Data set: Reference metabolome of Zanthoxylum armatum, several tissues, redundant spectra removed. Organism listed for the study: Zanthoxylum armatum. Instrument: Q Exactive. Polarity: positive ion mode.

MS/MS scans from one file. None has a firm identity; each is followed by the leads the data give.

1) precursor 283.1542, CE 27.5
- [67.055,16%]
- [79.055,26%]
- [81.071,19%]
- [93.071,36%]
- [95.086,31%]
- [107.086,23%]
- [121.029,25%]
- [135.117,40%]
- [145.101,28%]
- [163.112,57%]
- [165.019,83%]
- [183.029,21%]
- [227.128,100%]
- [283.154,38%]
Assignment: C15H23O5+; most likely C15H22O5 as [M+H]+. No structure assigned.
Peaks:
  67.055 C5H7+
  79.055 C6H7+
  81.071 C6H9+
  93.071 C7H9+
  95.086 C7H11+
  107.086 C8H11+
  121.029 C7H5O2+
  135.117 C10H15+
  145.101 C11H13+
  163.112 C11H15O+
  183.029 C8H7O5+
  227.128 C12H19O4+ (C3H4O lost)
  283.154 precursor

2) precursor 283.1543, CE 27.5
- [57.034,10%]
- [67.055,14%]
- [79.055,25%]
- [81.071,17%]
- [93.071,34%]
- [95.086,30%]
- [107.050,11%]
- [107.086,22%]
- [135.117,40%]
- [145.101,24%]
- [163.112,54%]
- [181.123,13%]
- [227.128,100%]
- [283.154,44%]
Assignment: C15H23O5+; most likely C15H22O5 as [M+H]+. No structure assigned.
Peaks:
  57.034 C3H5O+
  67.055 C5H7+
  79.055 C6H7+
  81.071 C6H9+
  93.071 C7H9+
  95.086 C7H11+
  107.050 C7H7O+
  107.086 C8H11+
  135.117 C10H15+
  145.101 C11H13+
  163.112 C11H15O+
  181.123 C11H17O2+
  227.128 C12H19O4+ (C3H4O lost)
  283.154 precursor

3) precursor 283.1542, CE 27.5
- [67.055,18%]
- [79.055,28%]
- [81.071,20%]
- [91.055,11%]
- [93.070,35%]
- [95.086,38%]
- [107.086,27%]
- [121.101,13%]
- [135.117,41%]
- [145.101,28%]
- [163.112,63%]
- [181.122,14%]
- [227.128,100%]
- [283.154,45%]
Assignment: C15H23O5+; most likely C15H22O5 as [M+H]+. No structure assigned.
Peaks:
  67.055 C5H7+
  79.055 C6H7+
  81.071 C6H9+
  91.055 C7H7+
  93.070 C7H9+
  95.086 C7H11+
  107.086 C8H11+
  121.101 C9H13+
  135.117 C10H15+
  145.101 C11H13+
  163.112 C11H15O+
  181.122 C11H17O2+
  227.128 C12H19O4+ (C3H4O lost)
  283.154 precursor

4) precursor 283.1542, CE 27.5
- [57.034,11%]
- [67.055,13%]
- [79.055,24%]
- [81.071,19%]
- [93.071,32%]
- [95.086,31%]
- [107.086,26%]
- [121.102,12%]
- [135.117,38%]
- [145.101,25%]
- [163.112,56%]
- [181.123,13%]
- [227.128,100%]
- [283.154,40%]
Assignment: C15H23O5+; most likely C15H22O5 as [M+H]+. No structure assigned.
Peaks:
  57.034 C3H5O+
  67.055 C5H7+
  79.055 C6H7+
  81.071 C6H9+
  93.071 C7H9+
  95.086 C7H11+
  107.086 C8H11+
  121.102 C9H13+
  135.117 C10H15+
  145.101 C11H13+
  163.112 C11H15O+
  181.123 C11H17O2+
  227.128 C12H19O4+ (C3H4O lost)
  283.154 precursor

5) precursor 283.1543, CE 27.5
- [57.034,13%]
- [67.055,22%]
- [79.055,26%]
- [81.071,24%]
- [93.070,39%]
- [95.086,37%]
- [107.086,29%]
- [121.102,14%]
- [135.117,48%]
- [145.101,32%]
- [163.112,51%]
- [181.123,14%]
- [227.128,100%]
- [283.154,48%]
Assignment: C15H23O5+; most likely C15H22O5 as [M+H]+. No structure assigned.
Peaks:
  57.034 C3H5O+
  67.055 C5H7+
  79.055 C6H7+
  81.071 C6H9+
  93.070 C7H9+
  95.086 C7H11+
  107.086 C8H11+
  121.102 C9H13+
  135.117 C10H15+
  145.101 C11H13+
  163.112 C11H15O+
  181.123 C11H17O2+
  227.128 C12H19O4+ (C3H4O lost)
  283.154 precursor

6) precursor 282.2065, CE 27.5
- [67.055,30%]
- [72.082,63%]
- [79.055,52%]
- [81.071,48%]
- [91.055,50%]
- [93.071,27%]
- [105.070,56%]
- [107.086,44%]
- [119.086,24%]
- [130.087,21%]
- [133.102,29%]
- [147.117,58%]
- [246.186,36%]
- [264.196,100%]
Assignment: C16H28NO3+; most likely C16H27NO3 as [M+H]+. No structure assigned.
Peaks:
  67.055 C5H7+
  72.082 C4H10N+
  79.055 C6H7+
  81.071 C6H9+
  91.055 C7H7+
  93.071 C7H9+
  105.070 C8H9+
  107.086 C8H11+
  119.086 C9H11+
  130.087 C6H12NO2+
  133.102 C10H13+
  147.117 C11H15+
  246.186 C16H24NO+ (2 H2O lost)
  264.196 C16H26NO2+ (H2O lost)

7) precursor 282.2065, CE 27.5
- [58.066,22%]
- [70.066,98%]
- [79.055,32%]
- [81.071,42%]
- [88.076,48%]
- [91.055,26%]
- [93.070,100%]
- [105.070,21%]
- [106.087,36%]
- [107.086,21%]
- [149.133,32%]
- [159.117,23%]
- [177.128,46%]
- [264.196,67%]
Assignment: C16H28NO3+; most likely C16H27NO3 as [M+H]+. No structure assigned.
Peaks:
  58.066 C3H8N+
  70.066 C4H8N+
  79.055 C6H7+
  81.071 C6H9+
  88.076 C4H10NO+
  91.055 C7H7+
  93.070 C7H9+
  105.070 C8H9+
  106.087 C4H12NO2+
  107.086 C8H11+
  149.133 C11H17+
  177.128 C12H17O+
  264.196 C16H26NO2+ (H2O lost)

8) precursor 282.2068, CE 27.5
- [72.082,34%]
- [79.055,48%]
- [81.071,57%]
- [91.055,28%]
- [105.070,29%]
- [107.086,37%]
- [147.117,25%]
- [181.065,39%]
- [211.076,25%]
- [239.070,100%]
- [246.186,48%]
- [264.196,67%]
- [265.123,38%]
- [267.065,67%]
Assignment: Composition C16H28NO3+; not identified further.
Peaks:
  72.082 C4H10N+
  79.055 C6H7+
  81.071 C6H9+
  91.055 C7H7+
  105.070 C8H9+
  107.086 C8H11+
  147.117 C11H15+
  246.186 C16H24NO+ (2 H2O lost)
  264.196 C16H26NO2+ (H2O lost)
